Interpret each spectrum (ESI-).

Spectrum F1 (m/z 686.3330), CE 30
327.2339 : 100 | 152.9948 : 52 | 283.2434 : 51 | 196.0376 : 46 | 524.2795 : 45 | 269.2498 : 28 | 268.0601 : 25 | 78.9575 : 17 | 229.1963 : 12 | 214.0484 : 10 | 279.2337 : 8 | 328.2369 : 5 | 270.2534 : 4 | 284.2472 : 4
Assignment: Tentative composition C33H53NO12P-. Estimated probability 0.69. RT = 13.7 min.
Possible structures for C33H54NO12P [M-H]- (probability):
CCC=CCC=CCC=CCC=CCC=CCC=CCCC(=O)OCC(O)COP(=O)(O)OCCNCC1(O)OCC(O)C(O)C1O 0.32
CCC=CCC=CCC=CCC=CCC=CCC=CCCC(=O)OC(CO)COP(=O)(O)OCCNCC1(O)OCC(O)C(O)C1O 0.27
not listed 0.41
Annotated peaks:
78.9575 O3P-
152.9948 C3H6O5P-
229.1963 C17H25-
268.0601 C15H10NO4-
283.2434 C21H31-

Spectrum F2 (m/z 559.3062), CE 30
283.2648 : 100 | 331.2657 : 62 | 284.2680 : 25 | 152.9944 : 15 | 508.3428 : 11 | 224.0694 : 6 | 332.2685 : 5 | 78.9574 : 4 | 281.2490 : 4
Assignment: Ion formula C28H48O9P-; adduct and structure open. This scan alone may not settle the call. RT = 13.7 min

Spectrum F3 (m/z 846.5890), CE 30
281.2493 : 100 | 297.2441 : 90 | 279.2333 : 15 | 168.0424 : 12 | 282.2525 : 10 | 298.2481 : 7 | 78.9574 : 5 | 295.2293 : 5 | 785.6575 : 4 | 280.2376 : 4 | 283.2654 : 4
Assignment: Ion C45H85NO11P-, likely [M+HCOO]- of C44H84NO9P; structure open. Likely class: Glycerophospholipids. This scan alone may not settle the call. Estimated probability 0.87. RT = 13.7 min.
Annotated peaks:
78.9574 O3P-
279.2333 C18H31O2-

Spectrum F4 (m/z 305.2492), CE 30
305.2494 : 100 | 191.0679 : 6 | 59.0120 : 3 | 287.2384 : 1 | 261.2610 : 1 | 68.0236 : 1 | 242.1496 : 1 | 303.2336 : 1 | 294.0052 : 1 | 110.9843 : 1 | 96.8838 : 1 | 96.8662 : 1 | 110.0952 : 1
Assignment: Losses from the precursor: H2O to 287.2384. Fragments with one fitting formula: 59.0120 C2H3O2-. No formula scored well. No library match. RT = 13.7 min

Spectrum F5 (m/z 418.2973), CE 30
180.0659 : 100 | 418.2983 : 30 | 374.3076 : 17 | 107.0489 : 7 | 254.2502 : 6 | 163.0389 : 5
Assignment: [M-H]- of C25H41NO4; probably Tyr-C16:0, CCCCCCCCCCCCCCCC(=O)NC(Cc1ccc(O)cc1)C(=O)O or a near isomer. Likely class: Carboxylic acids and derivatives. Estimated probability 0.83. RT = 13.7 min.
Possible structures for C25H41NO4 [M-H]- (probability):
Tyr-C16:0, CCCCCCCCCCCCCCCC(=O)NC(Cc1ccc(O)cc1)C(=O)O 0.83
not listed 0.17
Annotated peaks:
107.0489 C7H7O-
163.0389 C9H7O3-
180.0659 C9H10NO3-

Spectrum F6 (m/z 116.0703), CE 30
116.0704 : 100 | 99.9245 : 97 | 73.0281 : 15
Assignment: Ion formula C5H10NO2-; adduct and structure open. The spectrum may be mixed. RT = 13.7 min

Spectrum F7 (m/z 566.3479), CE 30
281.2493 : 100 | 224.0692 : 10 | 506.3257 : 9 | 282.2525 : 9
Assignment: Ion formula C27H53NO9P-; adduct and structure open. RT = 13.7 min

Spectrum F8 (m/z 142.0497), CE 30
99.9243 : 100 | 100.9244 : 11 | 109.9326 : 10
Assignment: Reads as inorganic or metal-containing ion. Estimated probability 0.80. The spectrum may be mixed. RT = 13.7 min

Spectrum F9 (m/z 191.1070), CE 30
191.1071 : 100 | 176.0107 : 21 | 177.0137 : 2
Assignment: Tentative composition C12H15O2-. RT = 13.8 min

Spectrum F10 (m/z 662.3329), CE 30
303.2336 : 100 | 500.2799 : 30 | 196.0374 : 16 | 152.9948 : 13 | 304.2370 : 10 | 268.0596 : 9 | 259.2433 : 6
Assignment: Ion C31H53NO12P-, likely [M-H]- of C31H54NO12P; structure open. Estimated probability 0.74. RT = 13.8 min.
Possible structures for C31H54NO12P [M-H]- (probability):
CCCCCC=CCC=CCC=CCC=CCCCC(=O)OCC(O)COP(=O)(O)OCCNCC1(O)OCC(O)C(O)C1O (in silico) 0.07
CCCCCC=CCC=CCC=CCC=CCCCC(=O)OC(CO)COP(=O)(O)OCCNCC1(O)OCC(O)C(O)C1O (in silico) 0.06
not listed 0.87
Annotated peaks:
152.9948 C3H6O5P-
259.2433 C19H31-
500.2799 C25H42NO9-

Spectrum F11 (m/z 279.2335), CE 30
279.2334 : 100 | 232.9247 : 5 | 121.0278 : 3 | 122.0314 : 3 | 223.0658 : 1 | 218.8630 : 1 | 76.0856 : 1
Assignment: Ion formula C18H31O2-; adduct and structure open. This scan alone may not settle the call. RT = 13.8 min

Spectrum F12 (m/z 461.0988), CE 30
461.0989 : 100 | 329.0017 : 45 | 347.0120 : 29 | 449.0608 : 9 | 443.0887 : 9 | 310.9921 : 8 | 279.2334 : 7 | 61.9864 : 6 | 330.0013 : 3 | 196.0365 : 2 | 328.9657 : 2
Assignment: Losses from the precursor: H2O to 443.0887. No formula scored well. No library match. RT = 13.8 min

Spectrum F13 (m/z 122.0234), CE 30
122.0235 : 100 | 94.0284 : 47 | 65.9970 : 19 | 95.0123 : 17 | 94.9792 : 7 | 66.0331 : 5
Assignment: Ion C6H4NO2-, likely [M-H]- of C6H5NO2; structure open. Estimated probability 0.88. The spectrum may be mixed. RT = 13.8 min.
Annotated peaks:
65.9970 C3NO-
66.0331 C4H4N-
94.0284 C5H4NO-
95.0123 C5H3O2-
122.0235 C6H4NO2- precursor

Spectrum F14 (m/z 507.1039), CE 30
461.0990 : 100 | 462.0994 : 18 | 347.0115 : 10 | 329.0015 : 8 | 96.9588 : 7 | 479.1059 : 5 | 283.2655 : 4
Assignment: Losses from the precursor: CH2O2 to 461.0990. Candidate ion formulas, none certain: C25H19N2O10-, score 0.36; C26H23N2O5S2-, score 0.11; C22H23N2O10S-, score 0.10. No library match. RT = 13.8 min

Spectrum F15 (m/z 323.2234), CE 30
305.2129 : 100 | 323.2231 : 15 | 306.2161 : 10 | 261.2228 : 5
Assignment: Ion C19H31O4-, likely [M-H]- of C19H32O4; structure open. RT = 13.8 min

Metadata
Organism or sample type: Mus musculus
MS platform: Thermo Q Exactive Orbitrap
Sample: time: day 21 after surgery; material: kidney; treatment: sham surgery; strain: C57BL/6; method: negative mode
Project: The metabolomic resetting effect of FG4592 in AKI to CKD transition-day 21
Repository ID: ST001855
